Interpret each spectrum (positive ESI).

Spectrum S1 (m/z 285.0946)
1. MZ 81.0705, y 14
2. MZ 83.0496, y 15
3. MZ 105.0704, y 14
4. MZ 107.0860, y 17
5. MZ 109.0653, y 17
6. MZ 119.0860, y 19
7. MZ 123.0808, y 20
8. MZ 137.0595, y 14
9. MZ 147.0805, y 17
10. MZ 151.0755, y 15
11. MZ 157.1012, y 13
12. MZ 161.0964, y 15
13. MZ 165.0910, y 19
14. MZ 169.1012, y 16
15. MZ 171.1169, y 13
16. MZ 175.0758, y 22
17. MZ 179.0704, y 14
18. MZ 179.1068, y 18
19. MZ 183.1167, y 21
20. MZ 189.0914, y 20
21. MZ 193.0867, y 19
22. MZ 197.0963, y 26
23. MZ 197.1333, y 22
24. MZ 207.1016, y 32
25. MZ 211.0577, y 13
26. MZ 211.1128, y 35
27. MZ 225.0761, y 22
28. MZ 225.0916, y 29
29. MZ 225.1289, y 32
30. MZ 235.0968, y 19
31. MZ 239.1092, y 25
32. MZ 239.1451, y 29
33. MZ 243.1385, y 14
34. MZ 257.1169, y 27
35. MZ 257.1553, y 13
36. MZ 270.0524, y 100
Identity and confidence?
Tentative composition C11H18NaO7+. Another ion of the same compound would help confirm this. RT = 346 s

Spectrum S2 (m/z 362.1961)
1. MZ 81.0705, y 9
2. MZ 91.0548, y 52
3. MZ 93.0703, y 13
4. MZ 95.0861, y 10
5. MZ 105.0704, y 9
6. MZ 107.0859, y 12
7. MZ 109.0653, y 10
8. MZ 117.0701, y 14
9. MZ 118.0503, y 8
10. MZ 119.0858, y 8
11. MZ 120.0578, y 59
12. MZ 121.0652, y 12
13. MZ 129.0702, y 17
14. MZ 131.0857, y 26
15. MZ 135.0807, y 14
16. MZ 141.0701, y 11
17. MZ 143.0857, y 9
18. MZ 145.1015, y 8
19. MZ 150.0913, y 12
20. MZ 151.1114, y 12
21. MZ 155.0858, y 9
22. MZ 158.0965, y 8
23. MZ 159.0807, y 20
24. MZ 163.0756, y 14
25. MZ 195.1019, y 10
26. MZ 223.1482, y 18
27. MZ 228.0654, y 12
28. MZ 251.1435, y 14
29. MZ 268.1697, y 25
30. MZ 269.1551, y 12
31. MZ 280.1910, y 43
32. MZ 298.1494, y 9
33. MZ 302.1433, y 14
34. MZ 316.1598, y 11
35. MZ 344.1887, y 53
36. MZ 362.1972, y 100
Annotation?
Assigned ions: 280.1910 C16H26NO3+, 131.0857 C10H11+, 91.0548 C7H7+. Ion C20H28NO5+, likely [M+H]+ of C20H27NO5; structure open. Confidence 0.80. RT = 360 s

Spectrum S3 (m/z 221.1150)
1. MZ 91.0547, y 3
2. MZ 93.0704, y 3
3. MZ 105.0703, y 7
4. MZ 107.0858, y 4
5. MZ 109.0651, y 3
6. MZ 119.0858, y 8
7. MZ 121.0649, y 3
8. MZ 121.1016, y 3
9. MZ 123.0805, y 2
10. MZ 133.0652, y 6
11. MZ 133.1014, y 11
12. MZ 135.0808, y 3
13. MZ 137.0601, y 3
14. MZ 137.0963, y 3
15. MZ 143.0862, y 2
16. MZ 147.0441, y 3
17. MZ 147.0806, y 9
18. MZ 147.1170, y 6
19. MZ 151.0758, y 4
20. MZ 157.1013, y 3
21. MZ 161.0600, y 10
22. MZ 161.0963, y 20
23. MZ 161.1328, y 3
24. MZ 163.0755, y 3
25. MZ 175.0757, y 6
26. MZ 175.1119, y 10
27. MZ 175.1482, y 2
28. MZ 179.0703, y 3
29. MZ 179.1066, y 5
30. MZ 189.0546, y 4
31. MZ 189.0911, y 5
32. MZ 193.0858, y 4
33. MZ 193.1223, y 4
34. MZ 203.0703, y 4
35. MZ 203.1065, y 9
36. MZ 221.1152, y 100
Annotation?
Ion C11H18NaO3+, likely [M+Na]+ of C11H18O3; structure open. Confidence 0.82. RT = 372 s

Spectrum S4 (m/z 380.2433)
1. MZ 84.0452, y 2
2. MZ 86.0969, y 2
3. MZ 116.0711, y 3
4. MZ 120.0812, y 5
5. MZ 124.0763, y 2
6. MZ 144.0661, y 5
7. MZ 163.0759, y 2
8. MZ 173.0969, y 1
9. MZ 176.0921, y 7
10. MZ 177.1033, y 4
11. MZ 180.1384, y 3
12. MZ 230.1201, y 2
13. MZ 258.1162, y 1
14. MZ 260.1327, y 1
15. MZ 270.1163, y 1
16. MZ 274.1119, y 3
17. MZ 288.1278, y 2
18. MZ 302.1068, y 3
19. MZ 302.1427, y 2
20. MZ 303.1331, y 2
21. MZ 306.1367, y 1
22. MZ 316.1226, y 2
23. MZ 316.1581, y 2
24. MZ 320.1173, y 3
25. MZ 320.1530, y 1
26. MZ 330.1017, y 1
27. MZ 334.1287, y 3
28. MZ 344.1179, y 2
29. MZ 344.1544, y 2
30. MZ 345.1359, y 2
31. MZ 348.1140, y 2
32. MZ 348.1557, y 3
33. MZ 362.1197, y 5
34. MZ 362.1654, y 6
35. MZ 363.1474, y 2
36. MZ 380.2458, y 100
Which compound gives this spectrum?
Tentative composition C21H34NO5+. A better scan would help confirm this. RT = 273 s

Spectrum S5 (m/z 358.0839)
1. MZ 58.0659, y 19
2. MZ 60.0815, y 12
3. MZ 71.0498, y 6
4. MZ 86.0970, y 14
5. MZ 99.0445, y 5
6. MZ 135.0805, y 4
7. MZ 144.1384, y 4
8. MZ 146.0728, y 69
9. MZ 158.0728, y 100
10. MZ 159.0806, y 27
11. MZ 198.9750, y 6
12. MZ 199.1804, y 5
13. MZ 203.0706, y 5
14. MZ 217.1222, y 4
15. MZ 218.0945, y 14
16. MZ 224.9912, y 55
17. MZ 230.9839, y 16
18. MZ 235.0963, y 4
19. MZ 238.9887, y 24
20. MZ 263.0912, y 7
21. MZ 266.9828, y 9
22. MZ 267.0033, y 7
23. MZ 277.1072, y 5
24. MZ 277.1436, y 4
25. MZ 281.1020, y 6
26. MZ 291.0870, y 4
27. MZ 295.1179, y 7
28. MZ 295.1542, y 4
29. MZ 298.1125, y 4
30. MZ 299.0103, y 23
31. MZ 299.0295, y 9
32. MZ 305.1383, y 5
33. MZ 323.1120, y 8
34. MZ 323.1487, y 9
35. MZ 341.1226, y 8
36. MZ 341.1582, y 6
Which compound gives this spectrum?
Likely calcium adduct ion: CaC10H24NO8S+. Confidence 0.54. RT = 328 s

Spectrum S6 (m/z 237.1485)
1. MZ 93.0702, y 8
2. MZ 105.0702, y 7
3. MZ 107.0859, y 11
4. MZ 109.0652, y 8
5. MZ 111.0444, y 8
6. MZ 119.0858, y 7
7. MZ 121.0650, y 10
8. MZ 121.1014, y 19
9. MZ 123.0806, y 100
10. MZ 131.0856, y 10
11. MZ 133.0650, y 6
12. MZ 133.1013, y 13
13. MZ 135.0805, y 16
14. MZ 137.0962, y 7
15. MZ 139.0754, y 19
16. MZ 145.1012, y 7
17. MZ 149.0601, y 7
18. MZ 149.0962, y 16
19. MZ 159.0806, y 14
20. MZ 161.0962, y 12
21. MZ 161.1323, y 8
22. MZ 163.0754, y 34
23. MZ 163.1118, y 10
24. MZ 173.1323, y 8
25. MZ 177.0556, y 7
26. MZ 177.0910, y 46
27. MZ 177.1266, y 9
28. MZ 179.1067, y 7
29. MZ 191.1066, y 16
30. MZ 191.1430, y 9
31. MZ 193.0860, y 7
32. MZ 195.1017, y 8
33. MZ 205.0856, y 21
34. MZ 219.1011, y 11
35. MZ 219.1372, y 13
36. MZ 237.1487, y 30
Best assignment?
Mass differences fit C2H6O to 191.1066. Peaks explained: 177.0910 C11H13O2+, 163.0754 C10H11O2+, 139.0754 C8H11O2+, 123.0806 C8H11O+. Ion C14H21O3+, likely [M+H]+ of C14H20O3; structure open. Confidence 0.85. RT = 394 s

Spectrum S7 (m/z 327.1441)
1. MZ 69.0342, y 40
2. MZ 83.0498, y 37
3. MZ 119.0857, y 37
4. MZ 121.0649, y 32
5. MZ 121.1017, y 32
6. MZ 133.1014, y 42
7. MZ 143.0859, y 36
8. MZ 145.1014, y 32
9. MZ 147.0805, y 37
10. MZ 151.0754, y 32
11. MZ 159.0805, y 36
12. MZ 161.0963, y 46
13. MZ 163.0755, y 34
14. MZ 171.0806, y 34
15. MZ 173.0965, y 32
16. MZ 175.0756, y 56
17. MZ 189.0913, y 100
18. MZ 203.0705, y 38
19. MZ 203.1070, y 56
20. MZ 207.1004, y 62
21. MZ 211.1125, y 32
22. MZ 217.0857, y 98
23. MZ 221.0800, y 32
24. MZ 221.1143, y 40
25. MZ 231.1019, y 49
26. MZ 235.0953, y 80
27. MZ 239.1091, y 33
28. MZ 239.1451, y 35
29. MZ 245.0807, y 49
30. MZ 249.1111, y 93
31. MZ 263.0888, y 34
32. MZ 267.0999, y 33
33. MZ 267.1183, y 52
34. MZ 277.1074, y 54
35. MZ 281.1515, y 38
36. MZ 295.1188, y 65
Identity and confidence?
Mass differences fit CH4O to 295.1188, C6H12O6 to 147.0805. Peaks explained: 295.1188 C15H19O6+, 217.0857 C13H13O3+, 189.0913 C12H13O2+, 175.0756 C11H11O2+. Ion C16H23O7+, likely [M+H]+ of C16H22O7; structure open. Confidence 0.84. RT = 376 s

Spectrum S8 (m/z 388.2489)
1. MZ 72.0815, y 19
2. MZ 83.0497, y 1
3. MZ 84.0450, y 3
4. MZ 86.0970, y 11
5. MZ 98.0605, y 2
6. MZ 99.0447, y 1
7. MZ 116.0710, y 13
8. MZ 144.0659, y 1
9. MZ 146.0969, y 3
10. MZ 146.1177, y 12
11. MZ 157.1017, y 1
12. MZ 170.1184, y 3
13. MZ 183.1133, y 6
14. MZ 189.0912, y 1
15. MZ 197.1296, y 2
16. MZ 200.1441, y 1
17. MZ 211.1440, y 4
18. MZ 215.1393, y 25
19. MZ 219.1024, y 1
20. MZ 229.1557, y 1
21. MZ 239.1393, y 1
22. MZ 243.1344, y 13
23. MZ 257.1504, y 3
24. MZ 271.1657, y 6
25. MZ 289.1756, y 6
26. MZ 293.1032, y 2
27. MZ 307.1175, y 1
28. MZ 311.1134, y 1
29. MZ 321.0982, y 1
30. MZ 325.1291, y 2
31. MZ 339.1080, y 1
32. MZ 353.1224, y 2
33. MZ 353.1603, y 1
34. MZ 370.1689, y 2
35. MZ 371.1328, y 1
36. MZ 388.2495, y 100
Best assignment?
Tentative composition C23H34NO4+. A better scan would help confirm this. Confidence 0.83. RT = 315 s.
Chance of each structure for C23H30O4 [M+NH4]+: Nestoron, C=C1CC2C3CCC4=CC(=O)CCC4C3CCC2(C)C1(OC(C)=O)C(C)=O: 0.19 | something else: 0.81

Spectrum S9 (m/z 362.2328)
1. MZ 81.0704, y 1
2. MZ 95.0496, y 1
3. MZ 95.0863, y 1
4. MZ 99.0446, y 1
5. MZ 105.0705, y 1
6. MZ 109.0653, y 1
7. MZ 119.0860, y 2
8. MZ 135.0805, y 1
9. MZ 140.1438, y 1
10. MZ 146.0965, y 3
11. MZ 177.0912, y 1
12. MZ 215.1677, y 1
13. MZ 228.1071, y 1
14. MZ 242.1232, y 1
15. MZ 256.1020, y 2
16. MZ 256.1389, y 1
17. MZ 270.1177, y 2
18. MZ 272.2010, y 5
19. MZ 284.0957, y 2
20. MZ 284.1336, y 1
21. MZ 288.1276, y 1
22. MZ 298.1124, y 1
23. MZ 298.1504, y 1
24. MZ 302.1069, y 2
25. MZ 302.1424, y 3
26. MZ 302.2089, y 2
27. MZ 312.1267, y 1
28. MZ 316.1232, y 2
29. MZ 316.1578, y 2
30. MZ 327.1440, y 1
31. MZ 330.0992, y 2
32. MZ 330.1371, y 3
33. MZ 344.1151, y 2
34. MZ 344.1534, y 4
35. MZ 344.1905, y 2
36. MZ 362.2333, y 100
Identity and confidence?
Composition C21H32NO4+; not identified further. RT = 324 s

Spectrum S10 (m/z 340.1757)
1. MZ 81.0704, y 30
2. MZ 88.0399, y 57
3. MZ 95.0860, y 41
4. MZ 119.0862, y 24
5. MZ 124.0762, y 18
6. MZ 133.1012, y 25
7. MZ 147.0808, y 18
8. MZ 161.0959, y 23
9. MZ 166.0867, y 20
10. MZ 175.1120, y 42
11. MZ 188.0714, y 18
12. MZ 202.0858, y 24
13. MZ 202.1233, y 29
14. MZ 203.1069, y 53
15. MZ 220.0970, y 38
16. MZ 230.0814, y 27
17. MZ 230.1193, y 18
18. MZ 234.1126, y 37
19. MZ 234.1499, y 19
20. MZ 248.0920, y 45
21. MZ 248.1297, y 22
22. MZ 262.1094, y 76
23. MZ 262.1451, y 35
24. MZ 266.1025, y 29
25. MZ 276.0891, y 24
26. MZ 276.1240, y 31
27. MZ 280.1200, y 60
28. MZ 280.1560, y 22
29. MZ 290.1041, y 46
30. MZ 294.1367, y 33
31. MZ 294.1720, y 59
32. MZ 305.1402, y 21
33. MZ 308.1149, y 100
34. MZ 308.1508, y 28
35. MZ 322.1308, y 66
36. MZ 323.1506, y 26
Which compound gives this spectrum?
Mass differences fit NH3 to 323.1506, CH4O to 308.1508, CH2O2 to 294.1720, C2H4O2 to 280.1560. Composition C17H26NO6+; not identified further. Confidence 0.94. RT = 317 s

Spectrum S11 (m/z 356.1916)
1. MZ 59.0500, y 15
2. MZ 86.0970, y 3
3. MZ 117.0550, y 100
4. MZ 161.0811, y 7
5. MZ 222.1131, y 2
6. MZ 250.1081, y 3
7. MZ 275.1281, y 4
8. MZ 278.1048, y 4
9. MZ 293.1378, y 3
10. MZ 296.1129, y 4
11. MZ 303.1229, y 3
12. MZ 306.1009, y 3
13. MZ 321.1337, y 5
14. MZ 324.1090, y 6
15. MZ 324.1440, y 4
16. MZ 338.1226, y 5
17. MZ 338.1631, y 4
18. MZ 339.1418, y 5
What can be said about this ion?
Fragments: 161.0811 C7H13O4+, 117.0550 C5H9O3+, 59.0500 C3H7O+. Tentatively COC(=O)COCCOCCOCCOCCOCC(=O)OC or a related isomer (C14H26O9, [M+NH4]+). Confidence 0.50. RT = 290 s.
Chance of each structure for C14H26O9 [M+NH4]+: COC(=O)COCCOCCOCCOCCOCC(=O)OC: 0.22 | O=C(O)CCOCCOCCOCCOCCOCCC(=O)O: 0.09 | something else: 0.69

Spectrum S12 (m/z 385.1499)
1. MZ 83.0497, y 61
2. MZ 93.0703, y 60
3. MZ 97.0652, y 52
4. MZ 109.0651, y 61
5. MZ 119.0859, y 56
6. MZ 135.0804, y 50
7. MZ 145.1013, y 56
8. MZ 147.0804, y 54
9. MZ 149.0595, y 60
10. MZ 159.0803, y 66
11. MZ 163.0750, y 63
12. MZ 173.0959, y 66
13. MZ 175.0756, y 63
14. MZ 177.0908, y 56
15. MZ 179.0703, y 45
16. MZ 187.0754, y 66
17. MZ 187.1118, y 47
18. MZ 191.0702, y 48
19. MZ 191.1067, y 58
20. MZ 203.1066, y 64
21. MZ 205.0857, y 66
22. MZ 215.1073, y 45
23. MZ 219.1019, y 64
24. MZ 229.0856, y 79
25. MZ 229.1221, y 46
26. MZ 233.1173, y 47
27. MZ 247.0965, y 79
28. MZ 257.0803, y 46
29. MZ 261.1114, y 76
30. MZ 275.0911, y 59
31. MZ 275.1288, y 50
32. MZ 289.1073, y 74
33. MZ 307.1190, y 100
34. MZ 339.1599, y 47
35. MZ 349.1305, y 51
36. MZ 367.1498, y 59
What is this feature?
Mass differences fit 2 H2O to 349.1305. Tentative composition C18H25O9+. Confidence 0.89. RT = 331 s

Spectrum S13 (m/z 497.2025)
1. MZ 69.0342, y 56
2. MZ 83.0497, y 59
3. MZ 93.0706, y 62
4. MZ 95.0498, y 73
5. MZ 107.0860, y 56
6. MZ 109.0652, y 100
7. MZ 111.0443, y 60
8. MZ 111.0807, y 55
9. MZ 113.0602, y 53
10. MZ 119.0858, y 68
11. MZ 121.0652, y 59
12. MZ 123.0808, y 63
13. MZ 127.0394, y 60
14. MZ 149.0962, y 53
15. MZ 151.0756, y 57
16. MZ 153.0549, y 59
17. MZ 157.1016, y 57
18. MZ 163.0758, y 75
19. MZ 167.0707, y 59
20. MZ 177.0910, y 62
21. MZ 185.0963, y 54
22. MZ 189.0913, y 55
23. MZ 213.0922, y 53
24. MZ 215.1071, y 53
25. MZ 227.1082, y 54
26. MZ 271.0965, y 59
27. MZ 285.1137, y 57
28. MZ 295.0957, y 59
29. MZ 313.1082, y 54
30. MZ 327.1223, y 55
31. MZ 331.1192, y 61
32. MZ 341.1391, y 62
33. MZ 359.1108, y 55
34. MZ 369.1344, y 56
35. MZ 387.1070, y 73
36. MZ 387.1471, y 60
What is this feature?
Tentative composition C24H33O11+. Confidence 0.57. RT = 378 s

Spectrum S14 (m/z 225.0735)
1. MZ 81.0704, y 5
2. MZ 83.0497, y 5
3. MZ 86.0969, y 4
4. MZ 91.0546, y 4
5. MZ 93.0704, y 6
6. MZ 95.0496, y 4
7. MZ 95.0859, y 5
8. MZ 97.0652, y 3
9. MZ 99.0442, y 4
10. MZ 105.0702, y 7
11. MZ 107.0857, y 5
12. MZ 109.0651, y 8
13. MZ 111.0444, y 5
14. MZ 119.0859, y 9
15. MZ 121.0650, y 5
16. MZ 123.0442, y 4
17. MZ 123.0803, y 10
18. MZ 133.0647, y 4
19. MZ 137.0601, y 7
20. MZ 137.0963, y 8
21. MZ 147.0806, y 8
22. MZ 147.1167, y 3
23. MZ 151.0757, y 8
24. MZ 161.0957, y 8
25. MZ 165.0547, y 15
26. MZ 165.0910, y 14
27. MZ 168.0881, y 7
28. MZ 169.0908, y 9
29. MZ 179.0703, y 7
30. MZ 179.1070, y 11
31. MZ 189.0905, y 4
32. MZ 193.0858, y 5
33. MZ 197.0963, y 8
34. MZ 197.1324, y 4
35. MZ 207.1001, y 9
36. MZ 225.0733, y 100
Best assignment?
Low-mass fragments fit 111.0444 C6H7O2+, 109.0651 C7H9O+, 99.0442 C5H7O2+, 95.0859 C7H11+, 95.0496 C6H7O+, 93.0704 C7H9+, 83.0497 C5H7O+, 81.0704 C6H9+. RT = 270 s

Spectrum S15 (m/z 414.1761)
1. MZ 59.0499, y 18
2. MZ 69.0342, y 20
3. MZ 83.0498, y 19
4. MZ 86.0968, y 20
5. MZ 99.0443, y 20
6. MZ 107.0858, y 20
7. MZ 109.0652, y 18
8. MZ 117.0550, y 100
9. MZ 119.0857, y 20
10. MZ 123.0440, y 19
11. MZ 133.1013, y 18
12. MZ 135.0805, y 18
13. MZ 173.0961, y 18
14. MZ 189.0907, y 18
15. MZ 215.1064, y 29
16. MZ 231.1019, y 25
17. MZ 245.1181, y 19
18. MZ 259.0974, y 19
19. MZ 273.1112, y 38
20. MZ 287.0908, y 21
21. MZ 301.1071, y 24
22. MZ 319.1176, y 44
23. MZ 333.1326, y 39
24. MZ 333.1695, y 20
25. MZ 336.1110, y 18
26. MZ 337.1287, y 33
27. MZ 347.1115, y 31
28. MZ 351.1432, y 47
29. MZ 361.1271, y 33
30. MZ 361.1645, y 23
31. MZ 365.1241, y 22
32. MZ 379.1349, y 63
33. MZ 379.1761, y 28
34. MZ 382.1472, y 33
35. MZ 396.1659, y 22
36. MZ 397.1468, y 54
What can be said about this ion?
Mass differences fit H2O to 396.1659. Assigned ions: 337.1287 C17H21O7+, 231.1019 C14H15O3+, 117.0550 C5H9O3+. Tentative composition C19H28NO9+. RT = 329 s

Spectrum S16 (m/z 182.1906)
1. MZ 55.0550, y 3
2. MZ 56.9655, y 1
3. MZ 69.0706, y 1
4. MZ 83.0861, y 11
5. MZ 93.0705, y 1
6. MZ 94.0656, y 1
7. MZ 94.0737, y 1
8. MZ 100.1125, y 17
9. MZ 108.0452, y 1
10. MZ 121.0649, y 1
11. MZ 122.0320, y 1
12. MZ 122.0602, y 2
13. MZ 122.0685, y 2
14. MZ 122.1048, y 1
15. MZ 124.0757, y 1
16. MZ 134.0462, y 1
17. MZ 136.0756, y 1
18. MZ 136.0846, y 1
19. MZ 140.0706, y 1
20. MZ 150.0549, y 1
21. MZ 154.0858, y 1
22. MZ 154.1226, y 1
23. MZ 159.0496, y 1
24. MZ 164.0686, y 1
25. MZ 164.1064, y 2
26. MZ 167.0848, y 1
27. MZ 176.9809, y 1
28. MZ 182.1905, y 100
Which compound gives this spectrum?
Composition C12H24N+; not identified further. A better scan would help confirm this. Confidence 0.98. RT = 287 s

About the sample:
Source given for the study: environmental samples
Material: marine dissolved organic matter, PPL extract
Extract: PPL solid-phase extraction
Method: laboratory 7
Study: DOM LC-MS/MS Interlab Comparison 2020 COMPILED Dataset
